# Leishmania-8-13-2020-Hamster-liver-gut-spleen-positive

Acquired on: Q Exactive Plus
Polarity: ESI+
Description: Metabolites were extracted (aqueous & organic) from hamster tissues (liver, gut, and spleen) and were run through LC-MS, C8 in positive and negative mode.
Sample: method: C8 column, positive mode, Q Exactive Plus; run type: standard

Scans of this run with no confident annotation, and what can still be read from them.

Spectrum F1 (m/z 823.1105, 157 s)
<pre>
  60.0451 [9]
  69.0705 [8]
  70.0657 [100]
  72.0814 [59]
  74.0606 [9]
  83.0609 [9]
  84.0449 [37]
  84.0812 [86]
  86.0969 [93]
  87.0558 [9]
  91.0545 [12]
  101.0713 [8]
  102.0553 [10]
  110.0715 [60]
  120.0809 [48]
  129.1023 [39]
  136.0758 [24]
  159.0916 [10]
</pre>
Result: Fragments with one fitting formula: 159.0916 C10H11N2+, 136.0758 C8H10NO+, 129.1023 C6H13N2O+, 120.0809 C8H10N+, 110.0715 C5H8N3+, 102.0553 C4H8NO2+, 101.0713 C4H9N2O+, 91.0545 C7H7+, 87.0558 C3H7N2O+, 86.0969 C5H12N+, 84.0812 C5H10N+, 84.0449 C4H6NO+, 83.0609 C4H7N2+, 74.0606 C3H8NO+, 72.0814 C4H10N+, 70.0657 C4H8N+, 69.0705 C5H9+, 60.0451 C2H6NO+. Possible markers: 136.0758 (tyrosine immonium), 120.0809 (phenylalanine immonium), 110.0715 (histidine immonium).

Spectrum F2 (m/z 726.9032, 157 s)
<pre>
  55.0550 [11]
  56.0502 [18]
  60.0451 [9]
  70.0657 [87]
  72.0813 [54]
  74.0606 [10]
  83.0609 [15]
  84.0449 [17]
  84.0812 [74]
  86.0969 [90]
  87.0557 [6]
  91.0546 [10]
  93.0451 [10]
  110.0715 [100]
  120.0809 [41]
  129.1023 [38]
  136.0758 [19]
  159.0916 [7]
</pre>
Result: Fragments with one fitting formula: 159.0916 C10H11N2+, 136.0758 C8H10NO+, 129.1023 C6H13N2O+, 120.0809 C8H10N+, 110.0715 C5H8N3+, 93.0451 C5H5N2+, 91.0546 C7H7+, 87.0557 C3H7N2O+, 86.0969 C5H12N+, 84.0812 C5H10N+, 84.0449 C4H6NO+, 83.0609 C4H7N2+, 74.0606 C3H8NO+, 72.0813 C4H10N+, 70.0657 C4H8N+, 60.0451 C2H6NO+, 56.0502 C3H6N+, 55.0550 C4H7+. Possible markers: 136.0758 (tyrosine immonium), 120.0809 (phenylalanine immonium), 110.0715 (histidine immonium).

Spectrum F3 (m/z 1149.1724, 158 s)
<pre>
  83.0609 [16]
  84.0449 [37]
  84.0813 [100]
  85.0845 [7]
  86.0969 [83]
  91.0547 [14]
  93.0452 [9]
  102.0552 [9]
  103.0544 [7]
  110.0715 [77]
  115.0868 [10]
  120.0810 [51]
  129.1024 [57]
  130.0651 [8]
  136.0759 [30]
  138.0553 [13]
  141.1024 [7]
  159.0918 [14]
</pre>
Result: Fragments with one fitting formula: 159.0918 C10H11N2+, 141.1024 C7H13N2O+, 138.0553 C7H8NO2+, 136.0759 C8H10NO+, 130.0651 C9H8N+, 129.1024 C6H13N2O+, 120.0810 C8H10N+, 115.0868 C5H11N2O+, 110.0715 C5H8N3+, 103.0544 C8H7+, 102.0552 C4H8NO2+, 93.0452 C5H5N2+, 91.0547 C7H7+, 86.0969 C5H12N+, 84.0813 C5H10N+, 84.0449 C4H6NO+, 83.0609 C4H7N2+. Possible markers: 136.0759 (tyrosine immonium), 120.0810 (phenylalanine immonium), 110.0715 (histidine immonium).

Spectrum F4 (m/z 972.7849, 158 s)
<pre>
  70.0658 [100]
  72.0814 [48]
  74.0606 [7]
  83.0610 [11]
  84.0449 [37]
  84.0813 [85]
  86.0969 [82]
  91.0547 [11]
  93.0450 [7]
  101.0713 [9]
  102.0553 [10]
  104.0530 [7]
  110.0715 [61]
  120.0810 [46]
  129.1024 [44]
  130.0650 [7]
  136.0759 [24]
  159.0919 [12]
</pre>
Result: Fragments with one fitting formula: 159.0919 C10H11N2+, 136.0759 C8H10NO+, 130.0650 C9H8N+, 129.1024 C6H13N2O+, 120.0810 C8H10N+, 110.0715 C5H8N3+, 102.0553 C4H8NO2+, 101.0713 C4H9N2O+, 93.0450 C5H5N2+, 91.0547 C7H7+, 86.0969 C5H12N+, 84.0813 C5H10N+, 84.0449 C4H6NO+, 83.0610 C4H7N2+, 74.0606 C3H8NO+, 72.0814 C4H10N+, 70.0658 C4H8N+. Possible markers: 136.0759 (tyrosine immonium), 120.0810 (phenylalanine immonium), 110.0715 (histidine immonium).

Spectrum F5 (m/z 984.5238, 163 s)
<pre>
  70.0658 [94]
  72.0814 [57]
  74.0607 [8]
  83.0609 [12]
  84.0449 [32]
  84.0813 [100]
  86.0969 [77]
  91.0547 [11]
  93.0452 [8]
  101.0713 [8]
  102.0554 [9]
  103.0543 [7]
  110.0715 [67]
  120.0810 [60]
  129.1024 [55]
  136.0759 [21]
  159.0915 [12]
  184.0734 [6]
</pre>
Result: Fragments with one fitting formula: 159.0915 C10H11N2+, 136.0759 C8H10NO+, 129.1024 C6H13N2O+, 120.0810 C8H10N+, 110.0715 C5H8N3+, 103.0543 C8H7+, 102.0554 C4H8NO2+, 101.0713 C4H9N2O+, 93.0452 C5H5N2+, 91.0547 C7H7+, 86.0969 C5H12N+, 84.0813 C5H10N+, 84.0449 C4H6NO+, 83.0609 C4H7N2+, 74.0607 C3H8NO+, 72.0814 C4H10N+, 70.0658 C4H8N+. Possible markers: 136.0759 (tyrosine immonium), 120.0810 (phenylalanine immonium), 110.0715 (histidine immonium).

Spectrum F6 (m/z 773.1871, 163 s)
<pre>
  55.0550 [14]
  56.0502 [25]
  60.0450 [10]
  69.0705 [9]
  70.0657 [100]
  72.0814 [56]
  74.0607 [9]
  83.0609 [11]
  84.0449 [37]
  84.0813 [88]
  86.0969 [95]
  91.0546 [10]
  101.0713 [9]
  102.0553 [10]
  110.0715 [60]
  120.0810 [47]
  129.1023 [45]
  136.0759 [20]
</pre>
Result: Fragments with one fitting formula: 136.0759 C8H10NO+, 129.1023 C6H13N2O+, 120.0810 C8H10N+, 110.0715 C5H8N3+, 102.0553 C4H8NO2+, 101.0713 C4H9N2O+, 91.0546 C7H7+, 86.0969 C5H12N+, 84.0813 C5H10N+, 84.0449 C4H6NO+, 83.0609 C4H7N2+, 74.0607 C3H8NO+, 72.0814 C4H10N+, 70.0657 C4H8N+, 69.0705 C5H9+, 60.0450 C2H6NO+, 56.0502 C3H6N+, 55.0550 C4H7+. Possible markers: 136.0759 (tyrosine immonium), 120.0810 (phenylalanine immonium), 110.0715 (histidine immonium).

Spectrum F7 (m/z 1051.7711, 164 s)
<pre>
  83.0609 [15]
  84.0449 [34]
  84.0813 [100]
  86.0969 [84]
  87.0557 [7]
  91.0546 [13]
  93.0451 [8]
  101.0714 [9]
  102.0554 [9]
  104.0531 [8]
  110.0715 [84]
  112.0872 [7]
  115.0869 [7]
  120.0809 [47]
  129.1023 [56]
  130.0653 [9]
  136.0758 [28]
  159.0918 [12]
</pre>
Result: Fragments with one fitting formula: 159.0918 C10H11N2+, 136.0758 C8H10NO+, 130.0653 C9H8N+, 129.1023 C6H13N2O+, 120.0809 C8H10N+, 115.0869 C5H11N2O+, 112.0872 C5H10N3+, 110.0715 C5H8N3+, 102.0554 C4H8NO2+, 101.0714 C4H9N2O+, 93.0451 C5H5N2+, 91.0546 C7H7+, 87.0557 C3H7N2O+, 86.0969 C5H12N+, 84.0813 C5H10N+, 84.0449 C4H6NO+, 83.0609 C4H7N2+. Possible markers: 136.0758 (tyrosine immonium), 120.0809 (phenylalanine immonium), 110.0715 (histidine immonium).

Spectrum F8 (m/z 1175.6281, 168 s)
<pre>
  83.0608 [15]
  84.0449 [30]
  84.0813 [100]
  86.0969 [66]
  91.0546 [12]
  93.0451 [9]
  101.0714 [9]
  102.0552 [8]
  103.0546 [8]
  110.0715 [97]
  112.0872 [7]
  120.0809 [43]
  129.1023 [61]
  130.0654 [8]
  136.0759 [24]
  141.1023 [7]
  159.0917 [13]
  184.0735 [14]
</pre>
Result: Fragments with one fitting formula: 159.0917 C10H11N2+, 136.0759 C8H10NO+, 130.0654 C9H8N+, 129.1023 C6H13N2O+, 120.0809 C8H10N+, 112.0872 C5H10N3+, 110.0715 C5H8N3+, 103.0546 C8H7+, 102.0552 C4H8NO2+, 101.0714 C4H9N2O+, 93.0451 C5H5N2+, 91.0546 C7H7+, 86.0969 C5H12N+, 84.0813 C5H10N+, 84.0449 C4H6NO+, 83.0608 C4H7N2+. Possible markers: 136.0759 (tyrosine immonium), 120.0809 (phenylalanine immonium), 110.0715 (histidine immonium).

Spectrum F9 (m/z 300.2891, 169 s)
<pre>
  55.0550 [11] "C4H7+"
  57.0706 [11] "C4H9+"
  67.0548 [16] "C5H7+"
  69.0705 [11] "C5H9+"
  70.0659 [12] "C4H8N+"
  71.0496 [25] "C4H7O+"
  72.0815 [8] "C4H10N+"
  81.0705 [21] "C6H9+"
  83.0862 [14] "C6H11+"
  86.0970 [14] "C5H12N+"
  95.0857 [24] "C7H11+"
  97.1014 [8] "C7H13+"
  109.1017 [17] "C8H13+"
  120.0810 [47]
  268.0969 [21]
  282.2781 [49]
  286.1097 [11]
  300.2896 [100] "C18H38NO2+ (precursor)"
</pre>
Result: Likely formula C18H37NO2 ([M+H]+, ion C18H38NO2+). (p = 0.82)

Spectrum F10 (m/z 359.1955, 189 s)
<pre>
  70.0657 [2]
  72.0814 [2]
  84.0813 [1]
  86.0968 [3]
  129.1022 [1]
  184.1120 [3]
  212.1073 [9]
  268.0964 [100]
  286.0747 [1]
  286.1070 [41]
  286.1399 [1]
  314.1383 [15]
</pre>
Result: Ion formula probably C20H27N2O4+. Much of the strong signal is not assigned to this ion.

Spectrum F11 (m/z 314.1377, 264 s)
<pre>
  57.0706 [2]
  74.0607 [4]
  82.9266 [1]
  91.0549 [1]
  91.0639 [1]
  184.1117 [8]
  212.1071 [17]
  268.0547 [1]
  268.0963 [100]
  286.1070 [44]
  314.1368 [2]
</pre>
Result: Best structure, with high confidence: Coumarin 314, CCOC(=O)c1cc2cc3c4c(c2oc1=O)CCCN4CCC3 (C18H19NO4, [M+H]+).

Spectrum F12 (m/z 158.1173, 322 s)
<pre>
  56.0502 [29] "C3H6N+"
  57.0707 [8] "C4H9+"
  59.0611 [10]
  69.0705 [21] "C5H9+ (C3H7NO2 lost)"
  70.0181 [7]
  70.0658 [15] "C4H8N+ (C4H8O2 lost)"
  72.0813 [8] "C4H10N+ (C4H6O2 lost)"
  84.0448 [6] "C4H6NO+ (C4H10O lost)"
  84.0814 [6] "C5H10N+ (C3H6O2 lost)"
  86.0969 [55] "C5H12N+ (C3H4O2 lost)"
  87.0557 [32]
  102.0555 [23] "C4H8NO2+ (C4H8 lost)"
  102.0918 [13] "C5H12NO+ (C3H4O lost)"
  112.0759 [21] "C6H10NO+ (C2H6O lost)"
  112.1123 [100] "C7H14N+ (CH2O2 lost)"
  114.0919 [7] "C6H12NO+ (C2H4O lost)"
  130.1225 [8] "C7H16NO+ (CO lost)"
  158.1174 [28] "C8H16NO2+ (precursor)"
</pre>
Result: Likely formula C8H15NO2 ([M+H]+, ion C8H16NO2+). (p = 0.86).
Ranked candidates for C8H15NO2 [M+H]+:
0.13 2-(ethenylamino)-4-methylpentanoic acid, C=CNC(CC(C)C)C(=O)O
0.04 2-methyl-4-(2-methylpropyl)-1,3-oxazolidin-5-one, CC(C)CC1NC(C)OC1=O
0.83 not listed

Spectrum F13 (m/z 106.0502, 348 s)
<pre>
  60.0451 [100] "C2H6NO+ (CH2O2 lost)"
  70.0657 [4]
  88.0397 [15] "C3H6NO2+ (H2O lost)"
  88.0762 [4]
  96.0448 [2]
  106.0500 [3] "C3H8NO3+ (precursor)"
</pre>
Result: Likely SERINE, NC(CO)C(=O)O (C3H7NO3, [M+H]+). Likely class: Carboxylic acids and derivatives. (p = 0.84).
Ranked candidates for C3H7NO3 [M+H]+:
0.84 SERINE, NC(CO)C(=O)O
0.16 not listed

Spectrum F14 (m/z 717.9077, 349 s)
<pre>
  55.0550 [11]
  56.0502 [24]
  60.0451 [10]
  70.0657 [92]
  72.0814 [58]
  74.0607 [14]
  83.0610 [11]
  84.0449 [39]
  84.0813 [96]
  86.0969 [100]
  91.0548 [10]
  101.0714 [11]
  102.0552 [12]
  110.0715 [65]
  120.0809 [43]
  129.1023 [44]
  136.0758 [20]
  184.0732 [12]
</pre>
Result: Fragments with one fitting formula: 136.0758 C8H10NO+, 129.1023 C6H13N2O+, 120.0809 C8H10N+, 110.0715 C5H8N3+, 102.0552 C4H8NO2+, 101.0714 C4H9N2O+, 91.0548 C7H7+, 86.0969 C5H12N+, 84.0813 C5H10N+, 84.0449 C4H6NO+, 83.0610 C4H7N2+, 74.0607 C3H8NO+, 72.0814 C4H10N+, 70.0657 C4H8N+, 60.0451 C2H6NO+, 56.0502 C3H6N+, 55.0550 C4H7+. Possible markers: 136.0758 (tyrosine immonium), 120.0809 (phenylalanine immonium), 110.0715 (histidine immonium).

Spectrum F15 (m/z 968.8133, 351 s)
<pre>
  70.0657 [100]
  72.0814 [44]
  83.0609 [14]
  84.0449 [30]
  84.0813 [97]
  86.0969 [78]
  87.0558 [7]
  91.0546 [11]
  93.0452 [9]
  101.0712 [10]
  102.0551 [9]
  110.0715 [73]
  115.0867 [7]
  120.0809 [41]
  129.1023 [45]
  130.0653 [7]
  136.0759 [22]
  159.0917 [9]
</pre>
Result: Fragments with one fitting formula: 159.0917 C10H11N2+, 136.0759 C8H10NO+, 130.0653 C9H8N+, 129.1023 C6H13N2O+, 120.0809 C8H10N+, 115.0867 C5H11N2O+, 110.0715 C5H8N3+, 102.0551 C4H8NO2+, 101.0712 C4H9N2O+, 93.0452 C5H5N2+, 91.0546 C7H7+, 87.0558 C3H7N2O+, 86.0969 C5H12N+, 84.0813 C5H10N+, 84.0449 C4H6NO+, 83.0609 C4H7N2+, 72.0814 C4H10N+, 70.0657 C4H8N+. Possible markers: 136.0759 (tyrosine immonium), 120.0809 (phenylalanine immonium), 110.0715 (histidine immonium).

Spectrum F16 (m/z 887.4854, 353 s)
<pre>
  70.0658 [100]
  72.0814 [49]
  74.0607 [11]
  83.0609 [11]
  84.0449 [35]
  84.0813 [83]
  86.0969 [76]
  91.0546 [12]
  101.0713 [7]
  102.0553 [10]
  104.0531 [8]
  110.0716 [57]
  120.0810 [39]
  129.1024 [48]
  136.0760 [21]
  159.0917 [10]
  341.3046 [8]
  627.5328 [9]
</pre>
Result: Fragments with one fitting formula: 159.0917 C10H11N2+, 136.0760 C8H10NO+, 129.1024 C6H13N2O+, 120.0810 C8H10N+, 110.0716 C5H8N3+, 102.0553 C4H8NO2+, 101.0713 C4H9N2O+, 91.0546 C7H7+, 86.0969 C5H12N+, 84.0813 C5H10N+, 84.0449 C4H6NO+, 83.0609 C4H7N2+, 74.0607 C3H8NO+, 72.0814 C4H10N+, 70.0658 C4H8N+. Possible markers: 136.0760 (tyrosine immonium), 120.0810 (phenylalanine immonium), 110.0716 (histidine immonium).

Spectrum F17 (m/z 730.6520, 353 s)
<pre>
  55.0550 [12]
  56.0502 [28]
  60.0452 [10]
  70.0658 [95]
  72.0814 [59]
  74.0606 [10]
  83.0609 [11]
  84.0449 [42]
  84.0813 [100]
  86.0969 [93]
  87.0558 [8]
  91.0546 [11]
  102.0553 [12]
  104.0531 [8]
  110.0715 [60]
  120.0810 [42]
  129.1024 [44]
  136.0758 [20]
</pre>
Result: Fragments with one fitting formula: 136.0758 C8H10NO+, 129.1024 C6H13N2O+, 120.0810 C8H10N+, 110.0715 C5H8N3+, 102.0553 C4H8NO2+, 91.0546 C7H7+, 87.0558 C3H7N2O+, 86.0969 C5H12N+, 84.0813 C5H10N+, 84.0449 C4H6NO+, 83.0609 C4H7N2+, 74.0606 C3H8NO+, 72.0814 C4H10N+, 70.0658 C4H8N+, 60.0452 C2H6NO+, 56.0502 C3H6N+, 55.0550 C4H7+. Possible markers: 136.0758 (tyrosine immonium), 120.0810 (phenylalanine immonium), 110.0715 (histidine immonium).

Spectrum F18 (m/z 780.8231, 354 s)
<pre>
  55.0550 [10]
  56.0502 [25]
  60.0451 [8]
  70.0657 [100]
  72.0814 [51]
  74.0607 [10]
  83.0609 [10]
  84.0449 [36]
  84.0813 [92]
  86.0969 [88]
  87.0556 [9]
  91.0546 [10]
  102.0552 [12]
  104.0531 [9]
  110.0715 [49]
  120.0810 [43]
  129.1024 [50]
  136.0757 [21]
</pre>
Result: Fragments with one fitting formula: 129.1024 C6H13N2O+, 120.0810 C8H10N+, 110.0715 C5H8N3+, 102.0552 C4H8NO2+, 91.0546 C7H7+, 87.0556 C3H7N2O+, 86.0969 C5H12N+, 84.0813 C5H10N+, 84.0449 C4H6NO+, 83.0609 C4H7N2+, 74.0607 C3H8NO+, 72.0814 C4H10N+, 70.0657 C4H8N+, 60.0451 C2H6NO+, 56.0502 C3H6N+, 55.0550 C4H7+. Possible markers: 120.0810 (phenylalanine immonium), 110.0715 (histidine immonium), 84.0813 (lysine or pipecolate immonium).

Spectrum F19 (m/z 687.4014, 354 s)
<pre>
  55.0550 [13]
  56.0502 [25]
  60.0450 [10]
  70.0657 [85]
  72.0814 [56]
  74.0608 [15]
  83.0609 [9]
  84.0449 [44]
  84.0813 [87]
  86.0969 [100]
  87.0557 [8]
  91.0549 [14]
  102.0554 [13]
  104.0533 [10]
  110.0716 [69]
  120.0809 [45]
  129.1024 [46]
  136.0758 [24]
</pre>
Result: Fragments with one fitting formula: 136.0758 C8H10NO+, 129.1024 C6H13N2O+, 120.0809 C8H10N+, 110.0716 C5H8N3+, 102.0554 C4H8NO2+, 91.0549 C7H7+, 87.0557 C3H7N2O+, 86.0969 C5H12N+, 84.0813 C5H10N+, 84.0449 C4H6NO+, 83.0609 C4H7N2+, 74.0608 C3H8NO+, 72.0814 C4H10N+, 70.0657 C4H8N+, 60.0450 C2H6NO+, 56.0502 C3H6N+, 55.0550 C4H7+. Possible markers: 136.0758 (tyrosine immonium), 120.0809 (phenylalanine immonium), 110.0716 (histidine immonium).

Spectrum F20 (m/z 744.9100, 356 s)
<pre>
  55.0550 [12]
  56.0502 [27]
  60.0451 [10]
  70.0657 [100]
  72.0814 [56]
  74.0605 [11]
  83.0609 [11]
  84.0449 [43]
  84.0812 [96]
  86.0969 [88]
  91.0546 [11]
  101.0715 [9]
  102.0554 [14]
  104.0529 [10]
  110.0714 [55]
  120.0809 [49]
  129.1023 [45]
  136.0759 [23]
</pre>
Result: Fragments with one fitting formula: 136.0759 C8H10NO+, 129.1023 C6H13N2O+, 120.0809 C8H10N+, 110.0714 C5H8N3+, 102.0554 C4H8NO2+, 101.0715 C4H9N2O+, 91.0546 C7H7+, 86.0969 C5H12N+, 84.0812 C5H10N+, 84.0449 C4H6NO+, 83.0609 C4H7N2+, 74.0605 C3H8NO+, 72.0814 C4H10N+, 70.0657 C4H8N+, 60.0451 C2H6NO+, 56.0502 C3H6N+, 55.0550 C4H7+. Possible markers: 136.0759 (tyrosine immonium), 120.0809 (phenylalanine immonium), 110.0714 (histidine immonium).

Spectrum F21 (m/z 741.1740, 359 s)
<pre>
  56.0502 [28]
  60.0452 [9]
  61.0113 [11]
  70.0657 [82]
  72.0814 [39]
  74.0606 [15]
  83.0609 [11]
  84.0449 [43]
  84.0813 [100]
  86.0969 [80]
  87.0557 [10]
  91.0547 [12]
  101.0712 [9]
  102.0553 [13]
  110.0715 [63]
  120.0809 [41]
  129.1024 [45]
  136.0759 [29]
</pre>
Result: Fragments with one fitting formula: 136.0759 C8H10NO+, 129.1024 C6H13N2O+, 120.0809 C8H10N+, 110.0715 C5H8N3+, 102.0553 C4H8NO2+, 101.0712 C4H9N2O+, 91.0547 C7H7+, 87.0557 C3H7N2O+, 86.0969 C5H12N+, 84.0813 C5H10N+, 84.0449 C4H6NO+, 83.0609 C4H7N2+, 74.0606 C3H8NO+, 72.0814 C4H10N+, 70.0657 C4H8N+, 60.0452 C2H6NO+, 56.0502 C3H6N+. Possible markers: 136.0759 (tyrosine immonium), 120.0809 (phenylalanine immonium), 110.0715 (histidine immonium).

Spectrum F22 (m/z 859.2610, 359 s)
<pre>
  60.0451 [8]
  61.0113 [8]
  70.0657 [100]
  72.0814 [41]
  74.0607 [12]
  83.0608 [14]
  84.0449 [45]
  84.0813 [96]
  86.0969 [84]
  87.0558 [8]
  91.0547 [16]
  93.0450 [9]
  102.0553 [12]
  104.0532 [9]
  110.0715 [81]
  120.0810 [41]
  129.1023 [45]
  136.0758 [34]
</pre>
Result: Fragments with one fitting formula: 136.0758 C8H10NO+, 129.1023 C6H13N2O+, 120.0810 C8H10N+, 110.0715 C5H8N3+, 102.0553 C4H8NO2+, 93.0450 C5H5N2+, 91.0547 C7H7+, 87.0558 C3H7N2O+, 86.0969 C5H12N+, 84.0813 C5H10N+, 84.0449 C4H6NO+, 83.0608 C4H7N2+, 74.0607 C3H8NO+, 72.0814 C4H10N+, 70.0657 C4H8N+, 60.0451 C2H6NO+. Possible markers: 136.0758 (tyrosine immonium), 120.0810 (phenylalanine immonium), 110.0715 (histidine immonium).

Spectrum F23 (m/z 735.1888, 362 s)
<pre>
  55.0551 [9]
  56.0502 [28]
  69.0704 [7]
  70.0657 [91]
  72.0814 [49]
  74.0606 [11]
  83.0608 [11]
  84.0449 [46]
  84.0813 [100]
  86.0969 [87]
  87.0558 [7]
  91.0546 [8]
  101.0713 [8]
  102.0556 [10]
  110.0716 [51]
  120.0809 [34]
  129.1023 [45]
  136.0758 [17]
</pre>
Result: Fragments with one fitting formula: 136.0758 C8H10NO+, 129.1023 C6H13N2O+, 120.0809 C8H10N+, 110.0716 C5H8N3+, 102.0556 C4H8NO2+, 101.0713 C4H9N2O+, 91.0546 C7H7+, 87.0558 C3H7N2O+, 86.0969 C5H12N+, 84.0813 C5H10N+, 84.0449 C4H6NO+, 83.0608 C4H7N2+, 74.0606 C3H8NO+, 72.0814 C4H10N+, 70.0657 C4H8N+, 69.0704 C5H9+, 56.0502 C3H6N+. Possible markers: 136.0758 (tyrosine immonium), 120.0809 (phenylalanine immonium), 110.0716 (histidine immonium). Candidate ion formulas, none certain: C20H39N4O25+ (97% of fragment height).

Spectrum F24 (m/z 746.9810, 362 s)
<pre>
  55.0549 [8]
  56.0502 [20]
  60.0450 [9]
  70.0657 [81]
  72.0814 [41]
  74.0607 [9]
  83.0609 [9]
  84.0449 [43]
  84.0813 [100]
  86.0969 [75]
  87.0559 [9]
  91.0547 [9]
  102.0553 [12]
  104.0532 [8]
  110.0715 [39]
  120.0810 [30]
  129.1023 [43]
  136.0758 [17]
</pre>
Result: Fragments with one fitting formula: 136.0758 C8H10NO+, 129.1023 C6H13N2O+, 120.0810 C8H10N+, 110.0715 C5H8N3+, 102.0553 C4H8NO2+, 91.0547 C7H7+, 87.0559 C3H7N2O+, 86.0969 C5H12N+, 84.0813 C5H10N+, 84.0449 C4H6NO+, 83.0609 C4H7N2+, 74.0607 C3H8NO+, 72.0814 C4H10N+, 70.0657 C4H8N+, 60.0450 C2H6NO+, 56.0502 C3H6N+, 55.0549 C4H7+. Possible markers: 136.0758 (tyrosine immonium), 120.0810 (phenylalanine immonium), 110.0715 (histidine immonium).

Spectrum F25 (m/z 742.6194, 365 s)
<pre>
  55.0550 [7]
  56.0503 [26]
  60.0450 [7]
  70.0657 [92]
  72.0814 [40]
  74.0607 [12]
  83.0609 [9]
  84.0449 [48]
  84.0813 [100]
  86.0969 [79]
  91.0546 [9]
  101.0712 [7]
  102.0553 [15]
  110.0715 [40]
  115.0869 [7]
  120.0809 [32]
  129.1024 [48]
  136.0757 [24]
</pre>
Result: Fragments with one fitting formula: 129.1024 C6H13N2O+, 120.0809 C8H10N+, 115.0869 C5H11N2O+, 110.0715 C5H8N3+, 102.0553 C4H8NO2+, 101.0712 C4H9N2O+, 91.0546 C7H7+, 86.0969 C5H12N+, 84.0813 C5H10N+, 84.0449 C4H6NO+, 83.0609 C4H7N2+, 74.0607 C3H8NO+, 72.0814 C4H10N+, 70.0657 C4H8N+, 60.0450 C2H6NO+, 56.0503 C3H6N+, 55.0550 C4H7+. Possible markers: 120.0809 (phenylalanine immonium), 110.0715 (histidine immonium), 86.0969 (leucine or isoleucine immonium).

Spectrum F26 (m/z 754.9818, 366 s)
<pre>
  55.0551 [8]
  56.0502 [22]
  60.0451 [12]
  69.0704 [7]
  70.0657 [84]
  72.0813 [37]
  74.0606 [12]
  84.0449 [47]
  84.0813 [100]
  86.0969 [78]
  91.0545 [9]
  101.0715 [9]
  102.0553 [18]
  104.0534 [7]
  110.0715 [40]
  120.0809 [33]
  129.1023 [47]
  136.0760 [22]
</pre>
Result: Fragments with one fitting formula: 136.0760 C8H10NO+, 129.1023 C6H13N2O+, 120.0809 C8H10N+, 110.0715 C5H8N3+, 102.0553 C4H8NO2+, 101.0715 C4H9N2O+, 91.0545 C7H7+, 86.0969 C5H12N+, 84.0813 C5H10N+, 84.0449 C4H6NO+, 74.0606 C3H8NO+, 72.0813 C4H10N+, 70.0657 C4H8N+, 69.0704 C5H9+, 60.0451 C2H6NO+, 56.0502 C3H6N+. Possible markers: 136.0760 (tyrosine immonium), 120.0809 (phenylalanine immonium), 110.0715 (histidine immonium).

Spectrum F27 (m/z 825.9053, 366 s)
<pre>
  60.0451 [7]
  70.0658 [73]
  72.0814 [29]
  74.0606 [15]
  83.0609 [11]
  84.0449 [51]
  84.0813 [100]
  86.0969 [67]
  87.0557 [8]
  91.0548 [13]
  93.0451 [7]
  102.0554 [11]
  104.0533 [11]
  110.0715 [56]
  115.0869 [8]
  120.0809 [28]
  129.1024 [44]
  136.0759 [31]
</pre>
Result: Fragments with one fitting formula: 136.0759 C8H10NO+, 129.1024 C6H13N2O+, 120.0809 C8H10N+, 115.0869 C5H11N2O+, 110.0715 C5H8N3+, 102.0554 C4H8NO2+, 93.0451 C5H5N2+, 91.0548 C7H7+, 87.0557 C3H7N2O+, 86.0969 C5H12N+, 84.0813 C5H10N+, 84.0449 C4H6NO+, 83.0609 C4H7N2+, 74.0606 C3H8NO+, 72.0814 C4H10N+, 70.0658 C4H8N+, 60.0451 C2H6NO+. Possible markers: 136.0759 (tyrosine immonium), 120.0809 (phenylalanine immonium), 110.0715 (histidine immonium).
